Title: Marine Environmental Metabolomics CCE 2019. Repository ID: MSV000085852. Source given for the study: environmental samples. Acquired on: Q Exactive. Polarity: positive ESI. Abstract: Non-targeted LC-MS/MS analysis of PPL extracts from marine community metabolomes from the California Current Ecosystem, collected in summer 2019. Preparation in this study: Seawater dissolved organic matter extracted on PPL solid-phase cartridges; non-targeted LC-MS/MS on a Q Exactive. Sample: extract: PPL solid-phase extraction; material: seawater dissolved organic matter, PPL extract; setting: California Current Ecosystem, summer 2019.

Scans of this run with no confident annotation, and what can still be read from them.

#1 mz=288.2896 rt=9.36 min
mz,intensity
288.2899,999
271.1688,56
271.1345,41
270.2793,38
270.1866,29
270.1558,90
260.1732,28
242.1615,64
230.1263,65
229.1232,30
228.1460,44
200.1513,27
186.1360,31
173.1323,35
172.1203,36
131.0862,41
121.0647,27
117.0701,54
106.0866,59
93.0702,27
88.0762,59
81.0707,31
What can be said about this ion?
Tentative composition C17H38NO2+.

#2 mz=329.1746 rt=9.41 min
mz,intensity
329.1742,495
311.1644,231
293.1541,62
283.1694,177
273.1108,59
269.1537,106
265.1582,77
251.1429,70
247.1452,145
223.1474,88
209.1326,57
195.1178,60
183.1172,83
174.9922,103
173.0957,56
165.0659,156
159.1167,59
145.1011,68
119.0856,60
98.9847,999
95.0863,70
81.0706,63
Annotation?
Ion formula C20H25O4+; adduct and structure open. Some main peaks are unassigned, so the spectrum may be mixed.

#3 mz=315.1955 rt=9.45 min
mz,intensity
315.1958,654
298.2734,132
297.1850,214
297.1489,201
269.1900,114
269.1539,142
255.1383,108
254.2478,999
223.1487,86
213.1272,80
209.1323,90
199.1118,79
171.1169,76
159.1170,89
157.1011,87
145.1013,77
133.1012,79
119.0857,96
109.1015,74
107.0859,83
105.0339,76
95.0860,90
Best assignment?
Ion formula C20H27O3+; adduct and structure open.

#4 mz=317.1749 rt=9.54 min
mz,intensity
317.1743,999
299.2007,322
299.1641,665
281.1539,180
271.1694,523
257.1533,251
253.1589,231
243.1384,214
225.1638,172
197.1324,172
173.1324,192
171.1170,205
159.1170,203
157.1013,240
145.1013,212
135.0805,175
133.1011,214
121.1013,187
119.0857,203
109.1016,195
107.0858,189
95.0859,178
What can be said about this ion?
C19H25O4+; most likely C19H24O4 as [M+H]+. No structure assigned.
Peak assignments: m/z 95.0859 C7H11+; m/z 107.0858 C8H11+; m/z 109.1016 C8H13+; m/z 119.0857 C9H11+; m/z 121.1013 C9H13+; m/z 133.1011 C10H13+; m/z 135.0805 C9H11O+; m/z 171.1170 C13H15+; m/z 173.1324 C13H17+; m/z 197.1324 C15H17+; m/z 225.1638 C17H21+ (loss of C2H4O4); m/z 243.1384 C16H19O2+ (loss of C3H6O2); m/z 253.1589 C18H21O+ (loss of CH2O2 + H2O); m/z 271.1694 C18H23O2+ (loss of CH2O2); m/z 281.1539 C19H21O2+ (loss of 2 H2O); m/z 299.1641 C19H23O3+ (loss of H2O); m/z 317.1743 precursor

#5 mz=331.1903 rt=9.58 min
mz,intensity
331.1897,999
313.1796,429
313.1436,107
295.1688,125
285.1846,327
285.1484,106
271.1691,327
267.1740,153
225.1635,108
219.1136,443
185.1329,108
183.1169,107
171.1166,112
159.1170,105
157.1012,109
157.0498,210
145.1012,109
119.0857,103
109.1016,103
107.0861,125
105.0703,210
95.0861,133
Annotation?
Ion formula C20H27O4+; adduct and structure open.
Peak assignments: m/z 95.0861 C7H11+; m/z 105.0703 C8H9+; m/z 107.0861 C8H11+; m/z 109.1016 C8H13+; m/z 119.0857 C9H11+; m/z 157.0498 C7H9O4+; m/z 171.1166 C13H15+; m/z 183.1169 C14H15+; m/z 185.1329 C14H17+; m/z 271.1691 C18H23O2+ (loss of C2H4O2); m/z 285.1484 C18H21O3+ (loss of C2H6O); m/z 331.1897 precursor

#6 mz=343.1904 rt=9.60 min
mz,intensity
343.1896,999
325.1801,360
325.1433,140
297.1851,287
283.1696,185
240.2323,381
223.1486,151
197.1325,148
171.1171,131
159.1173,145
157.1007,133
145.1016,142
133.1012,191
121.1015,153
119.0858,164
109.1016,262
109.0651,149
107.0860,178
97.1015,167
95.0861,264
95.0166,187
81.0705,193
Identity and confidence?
Ion formula C21H27O4+; adduct and structure open.
Peak assignments: m/z 81.0705 C6H9+; m/z 95.0861 C7H11+; m/z 97.1015 C7H13+; m/z 107.0860 C8H11+; m/z 109.0651 C7H9O+; m/z 109.1016 C8H13+; m/z 119.0858 C9H11+; m/z 121.1015 C9H13+; m/z 133.1012 C10H13+; m/z 171.1171 C13H15+; m/z 197.1325 C15H17+; m/z 223.1486 C17H19+; m/z 283.1696 C19H23O2+ (loss of C2H4O2); m/z 297.1851 C20H25O2+ (loss of CH2O2); m/z 325.1801 C21H25O3+ (loss of H2O); m/z 343.1896 precursor

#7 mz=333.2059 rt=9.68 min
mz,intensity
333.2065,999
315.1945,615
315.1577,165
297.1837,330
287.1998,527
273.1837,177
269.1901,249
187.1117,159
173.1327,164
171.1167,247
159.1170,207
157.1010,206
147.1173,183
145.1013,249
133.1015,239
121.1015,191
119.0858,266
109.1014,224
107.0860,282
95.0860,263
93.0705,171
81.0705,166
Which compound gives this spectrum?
C20H29O4+; most likely C20H28O4 as [M+H]+. No structure assigned.
Peak assignments: m/z 81.0705 C6H9+; m/z 93.0705 C7H9+; m/z 95.0860 C7H11+; m/z 107.0860 C8H11+; m/z 109.1014 C8H13+; m/z 119.0858 C9H11+; m/z 121.1015 C9H13+; m/z 133.1015 C10H13+; m/z 147.1173 C11H15+; m/z 171.1167 C13H15+; m/z 173.1327 C13H17+; m/z 187.1117 C13H15O+; m/z 269.1901 C19H25O+ (loss of CH2O2 + H2O); m/z 333.2065 precursor

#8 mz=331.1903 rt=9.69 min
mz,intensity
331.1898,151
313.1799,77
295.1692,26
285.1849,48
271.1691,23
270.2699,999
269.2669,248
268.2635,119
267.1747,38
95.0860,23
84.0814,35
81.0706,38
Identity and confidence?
Ion formula C20H27O4+; adduct and structure open. Some main peaks are unassigned, so the spectrum may be mixed.

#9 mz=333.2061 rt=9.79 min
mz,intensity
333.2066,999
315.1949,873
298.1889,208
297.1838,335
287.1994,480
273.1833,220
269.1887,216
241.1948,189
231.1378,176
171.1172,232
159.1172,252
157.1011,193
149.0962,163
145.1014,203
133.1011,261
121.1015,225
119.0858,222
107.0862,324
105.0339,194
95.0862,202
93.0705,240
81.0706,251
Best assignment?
C20H29O4+; most likely C20H28O4 as [M+H]+. No structure assigned.
Peak assignments: m/z 81.0706 C6H9+; m/z 93.0705 C7H9+; m/z 95.0862 C7H11+; m/z 105.0339 C7H5O+; m/z 107.0862 C8H11+; m/z 119.0858 C9H11+; m/z 121.1015 C9H13+; m/z 133.1011 C10H13+; m/z 149.0962 C10H13O+; m/z 171.1172 C13H15+; m/z 231.1378 C15H19O2+; m/z 333.2066 precursor

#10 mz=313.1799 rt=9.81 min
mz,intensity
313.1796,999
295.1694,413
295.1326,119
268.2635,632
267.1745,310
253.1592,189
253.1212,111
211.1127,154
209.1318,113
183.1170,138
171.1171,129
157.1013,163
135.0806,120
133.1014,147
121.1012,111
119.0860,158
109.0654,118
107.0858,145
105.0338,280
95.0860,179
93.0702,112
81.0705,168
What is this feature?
Ion formula C20H25O3+; adduct and structure open.
Peak assignments: m/z 81.0705 C6H9+; m/z 93.0702 C7H9+; m/z 95.0860 C7H11+; m/z 105.0338 C7H5O+; m/z 107.0858 C8H11+; m/z 109.0654 C7H9O+; m/z 119.0860 C9H11+; m/z 121.1012 C9H13+; m/z 133.1014 C10H13+; m/z 135.0806 C9H11O+; m/z 171.1171 C13H15+; m/z 183.1170 C14H15+; m/z 211.1127 C15H15O+; m/z 253.1592 C18H21O+ (loss of C2H4O2); m/z 267.1745 C19H23O+ (loss of CH2O2); m/z 295.1694 C20H23O2+ (loss of H2O); m/z 313.1796 precursor

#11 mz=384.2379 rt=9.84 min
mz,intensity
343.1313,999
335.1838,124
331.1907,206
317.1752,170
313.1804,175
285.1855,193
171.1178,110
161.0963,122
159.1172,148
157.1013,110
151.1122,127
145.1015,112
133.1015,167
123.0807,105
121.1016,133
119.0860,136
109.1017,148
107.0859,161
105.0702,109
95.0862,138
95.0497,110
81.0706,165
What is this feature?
C20H34NO6+; most likely C20H30O6 as [M+NH4]+. No structure assigned.
Peak assignments: m/z 81.0706 C6H9+; m/z 95.0497 C6H7O+; m/z 95.0862 C7H11+; m/z 105.0702 C8H9+; m/z 107.0859 C8H11+; m/z 109.1017 C8H13+; m/z 119.0860 C9H11+; m/z 121.1016 C9H13+; m/z 123.0807 C8H11O+; m/z 133.1015 C10H13+; m/z 151.1122 C10H15O+; m/z 161.0963 C11H13O+; m/z 171.1178 C13H15+; m/z 285.1855 C19H25O2+ (loss of CH9NO4); m/z 313.1804 C20H25O3+ (loss of H9NO3); m/z 317.1752 C19H25O4+ (loss of CH9NO2); m/z 331.1907 C20H27O4+ (loss of 2 H2O + NH3)

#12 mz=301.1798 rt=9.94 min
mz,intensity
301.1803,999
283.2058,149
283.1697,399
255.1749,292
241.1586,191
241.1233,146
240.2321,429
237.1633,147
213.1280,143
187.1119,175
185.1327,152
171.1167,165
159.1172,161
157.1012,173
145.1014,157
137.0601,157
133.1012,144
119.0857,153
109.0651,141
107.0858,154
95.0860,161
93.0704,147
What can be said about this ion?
Ion formula C19H25O3+; adduct and structure open.
Peak assignments: m/z 93.0704 C7H9+; m/z 95.0860 C7H11+; m/z 107.0858 C8H11+; m/z 109.0651 C7H9O+; m/z 119.0857 C9H11+; m/z 133.1012 C10H13+; m/z 137.0601 C8H9O2+; m/z 171.1167 C13H15+; m/z 185.1327 C14H17+; m/z 187.1119 C13H15O+; m/z 213.1280 C15H17O+ (loss of C4H8O2); m/z 241.1233 C16H17O2+ (loss of C3H8O); m/z 241.1586 C17H21O+ (loss of C2H4O2); m/z 255.1749 C18H23O+ (loss of CH2O2); m/z 283.1697 C19H23O2+ (loss of H2O); m/z 301.1803 precursor

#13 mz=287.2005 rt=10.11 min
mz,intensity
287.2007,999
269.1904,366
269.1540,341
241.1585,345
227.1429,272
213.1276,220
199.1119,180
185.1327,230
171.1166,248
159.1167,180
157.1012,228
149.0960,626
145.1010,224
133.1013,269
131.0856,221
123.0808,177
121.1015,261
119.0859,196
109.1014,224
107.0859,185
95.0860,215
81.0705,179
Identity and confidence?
Ion formula C19H27O2+; adduct and structure open. This scan alone may not settle the call.
Peak assignments: m/z 81.0705 C6H9+; m/z 95.0860 C7H11+; m/z 107.0859 C8H11+; m/z 109.1014 C8H13+; m/z 119.0859 C9H11+; m/z 121.1015 C9H13+; m/z 123.0808 C8H11O+; m/z 131.0856 C10H11+; m/z 133.1013 C10H13+; m/z 149.0960 C10H13O+; m/z 171.1166 C13H15+; m/z 185.1327 C14H17+; m/z 199.1119 C14H15O+ (loss of C5H12O); m/z 213.1276 C15H17O+ (loss of C4H10O); m/z 227.1429 C16H19O+ (loss of C3H8O); m/z 241.1585 C17H21O+ (loss of C2H6O); m/z 269.1904 C19H25O+ (loss of H2O); m/z 287.2007 precursor

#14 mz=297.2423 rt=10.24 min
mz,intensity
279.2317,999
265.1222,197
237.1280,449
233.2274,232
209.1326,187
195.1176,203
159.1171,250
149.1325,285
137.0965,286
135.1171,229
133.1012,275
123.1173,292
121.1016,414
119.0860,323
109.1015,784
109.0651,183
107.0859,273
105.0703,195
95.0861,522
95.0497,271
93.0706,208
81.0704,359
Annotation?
C18H33O3+; most likely C18H32O3 as [M+H]+. No structure assigned.
Peak assignments: m/z 81.0704 C6H9+; m/z 93.0706 C7H9+; m/z 95.0497 C6H7O+; m/z 95.0861 C7H11+; m/z 105.0703 C8H9+; m/z 107.0859 C8H11+; m/z 109.0651 C7H9O+; m/z 109.1015 C8H13+; m/z 119.0860 C9H11+; m/z 121.1016 C9H13+; m/z 123.1173 C9H15+; m/z 133.1012 C10H13+; m/z 135.1171 C10H15+; m/z 137.0965 C9H13O+; m/z 149.1325 C11H17+; m/z 233.2274 C17H29+ (loss of CH2O2 + H2O)

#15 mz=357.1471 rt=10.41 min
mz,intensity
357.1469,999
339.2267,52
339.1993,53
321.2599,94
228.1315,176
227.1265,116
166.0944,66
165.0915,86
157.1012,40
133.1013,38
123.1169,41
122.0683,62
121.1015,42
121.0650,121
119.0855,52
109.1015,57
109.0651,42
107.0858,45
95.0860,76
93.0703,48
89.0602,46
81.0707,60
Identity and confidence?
Small ions: 133.1013 C10H13+, 123.1169 C9H15+, 121.1015 C9H13+, 121.0650 C8H9O+, 119.0855 C9H11+, 109.1015 C8H13+, 109.0651 C7H9O+, 107.0858 C8H11+, 95.0860 C7H11+, 93.0703 C7H9+, 89.0602 C4H9O2+, 81.0707 C6H9+.

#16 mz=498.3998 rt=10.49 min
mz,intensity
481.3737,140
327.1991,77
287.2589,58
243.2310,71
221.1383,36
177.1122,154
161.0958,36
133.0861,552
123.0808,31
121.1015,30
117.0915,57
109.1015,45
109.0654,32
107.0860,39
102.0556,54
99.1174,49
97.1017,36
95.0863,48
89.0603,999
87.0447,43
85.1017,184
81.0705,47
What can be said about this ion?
[M+NH4]+ of C25H52O8; a weak lead is CCCCCCCCCCCOCCOCCOCCOCCOCCOCCOCCO or something close to it.
Candidates for C25H52O8 [M+NH4]+, with the chance of each: CCCCCCCCCCCOCCOCCOCCOCCOCCOCCOCCO (53%); other (47%)
Peak assignments: m/z 81.0705 C6H9+; m/z 85.1017 C6H13+; m/z 87.0447 C4H7O2+; m/z 89.0603 C4H9O2+; m/z 95.0863 C7H11+; m/z 99.1174 C7H15+; m/z 109.1015 C8H13+; m/z 117.0915 C6H13O2+; m/z 133.0861 C6H13O3+; m/z 177.1122 C8H17O4+; m/z 481.3737 C25H53O8+ (loss of NH3)

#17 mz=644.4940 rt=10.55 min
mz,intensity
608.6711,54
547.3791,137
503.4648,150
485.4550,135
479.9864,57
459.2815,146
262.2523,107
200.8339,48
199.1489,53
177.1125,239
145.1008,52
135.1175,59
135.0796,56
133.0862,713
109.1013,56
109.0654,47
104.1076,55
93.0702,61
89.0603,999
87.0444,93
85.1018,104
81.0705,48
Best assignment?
[M+NH4]+ of C32H66O11; a weak lead is CCCCCCCCCCCCOCCOCCOCCOCCOCCOCCOCCOCCOCCOCCO or something close to it. Class: Organooxygen compounds.
Candidates for C32H66O11 [M+NH4]+, with the chance of each: CCCCCCCCCCCCOCCOCCOCCOCCOCCOCCOCCOCCOCCOCCO (51%); other (49%)
Peak assignments: m/z 81.0705 C6H9+; m/z 85.1018 C6H13+; m/z 87.0444 C4H7O2+; m/z 89.0603 C4H9O2+; m/z 93.0702 C7H9+; m/z 109.0654 C7H9O+; m/z 109.1013 C8H13+; m/z 133.0862 C6H13O3+; m/z 135.1175 C10H15+; m/z 177.1125 C8H17O4+; m/z 199.1489 C15H19+; m/z 459.2815 C20H43O11+

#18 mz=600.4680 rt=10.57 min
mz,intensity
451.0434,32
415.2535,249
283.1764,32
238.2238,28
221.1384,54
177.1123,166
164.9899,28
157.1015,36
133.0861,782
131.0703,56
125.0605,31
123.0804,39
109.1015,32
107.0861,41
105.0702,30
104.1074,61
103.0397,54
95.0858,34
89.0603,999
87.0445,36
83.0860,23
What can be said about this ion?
Likely Polidocanol, CCCCCCCCCCCCOCCOCCOCCOCCOCCOCCOCCOCCOCCO or a close isomer (C30H62O10, [M+NH4]+). Class: Organooxygen compounds.
Candidates for C30H62O10 [M+NH4]+, with the chance of each: Polidocanol, CCCCCCCCCCCCOCCOCCOCCOCCOCCOCCOCCOCCOCCO (84%); other (16%)
Peak assignments: m/z 89.0603 C4H9O2+; m/z 103.0397 C4H7O3+; m/z 107.0861 C8H11+; m/z 131.0703 C6H11O3+; m/z 133.0861 C6H13O3+; m/z 177.1123 C8H17O4+; m/z 221.1384 C10H21O5+

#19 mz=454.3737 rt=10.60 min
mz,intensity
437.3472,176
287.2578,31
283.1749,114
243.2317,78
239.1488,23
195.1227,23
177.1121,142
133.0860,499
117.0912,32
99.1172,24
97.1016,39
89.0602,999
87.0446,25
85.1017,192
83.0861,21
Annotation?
[M+NH4]+ of C23H48O7; a weak lead is CCCCCCCCCCCOCCOCCOCCOCCOCCOCCO or something close to it. Class: Organooxygen compounds.
Candidates for C23H48O7 [M+NH4]+, with the chance of each: CCCCCCCCCCCOCCOCCOCCOCCOCCOCCO (66%); other (34%)
Peak assignments: m/z 85.1017 C6H13+; m/z 89.0602 C4H9O2+; m/z 133.0860 C6H13O3+; m/z 177.1121 C8H17O4+; m/z 243.2317 C15H31O2+; m/z 437.3472 C23H49O7+ (loss of NH3)

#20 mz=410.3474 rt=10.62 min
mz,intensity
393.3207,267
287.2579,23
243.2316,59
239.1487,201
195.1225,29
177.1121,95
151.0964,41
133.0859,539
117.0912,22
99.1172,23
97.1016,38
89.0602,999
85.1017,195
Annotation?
[M+NH4]+ of C21H44O6; a weak lead is 2-[2-[2-[2-(2-undecoxyethoxy)ethoxy]ethoxy]ethoxy]ethanol, CCCCCCCCCCCOCCOCCOCCOCCOCCO or something close to it. Class: Organooxygen compounds.
Candidates for C21H44O6 [M+NH4]+, with the chance of each: 2-[2-[2-[2-(2-undecoxyethoxy)ethoxy]ethoxy]ethoxy]ethanol, CCCCCCCCCCCOCCOCCOCCOCCOCCO (66%); CC(C)CCCCCCCCOCCOCCOCCOCCOCCO (5%); other (29%)
Peak assignments: m/z 85.1017 C6H13+; m/z 151.0964 C6H15O4+

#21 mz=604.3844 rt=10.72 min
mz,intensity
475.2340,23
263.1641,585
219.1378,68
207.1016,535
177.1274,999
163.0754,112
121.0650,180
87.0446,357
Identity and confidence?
Likely Cc1cc(CCC(=O)OCCOCCOCCOC(=O)CCc2cc(C)c(O)c(C(C)(C)C)c2)cc(C(C)(C)C)c1O (C34H50O8, [M+NH4]+). Class: Benzene and substituted derivatives.
Candidates for C34H50O8 [M+NH4]+, with the chance of each: Cc1cc(CCC(=O)OCCOCCOCCOC(=O)CCc2cc(C)c(O)c(C(C)(C)C)c2)cc(C(C)(C)C)c1O (85%); other (15%)
Peak assignments: m/z 87.0446 C4H7O2+; m/z 121.0650 C8H9O+; m/z 163.0754 C10H11O2+; m/z 177.1274 C12H17O+; m/z 207.1016 C12H15O3+; m/z 219.1378 C14H19O2+; m/z 263.1641 C16H23O3+

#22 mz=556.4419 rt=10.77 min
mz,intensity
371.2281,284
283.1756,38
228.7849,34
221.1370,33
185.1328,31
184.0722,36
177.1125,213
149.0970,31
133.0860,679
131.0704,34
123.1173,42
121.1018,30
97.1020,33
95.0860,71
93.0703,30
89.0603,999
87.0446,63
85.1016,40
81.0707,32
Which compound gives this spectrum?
Likely Octaethylene glycol monododecyl ether, CCCCCCCCCCCCOCCOCCOCCOCCOCCOCCOCCOCCO or a close isomer (C28H58O9, [M+NH4]+). Class: Organooxygen compounds.
Candidates for C28H58O9 [M+NH4]+, with the chance of each: Octaethylene glycol monododecyl ether, CCCCCCCCCCCCOCCOCCOCCOCCOCCOCCOCCOCCO (73%); other (27%)
Peak assignments: m/z 85.1016 C6H13+; m/z 87.0446 C4H7O2+; m/z 89.0603 C4H9O2+; m/z 95.0860 C7H11+; m/z 123.1173 C9H15+; m/z 133.0860 C6H13O3+; m/z 177.1125 C8H17O4+; m/z 371.2281 C16H35O9+
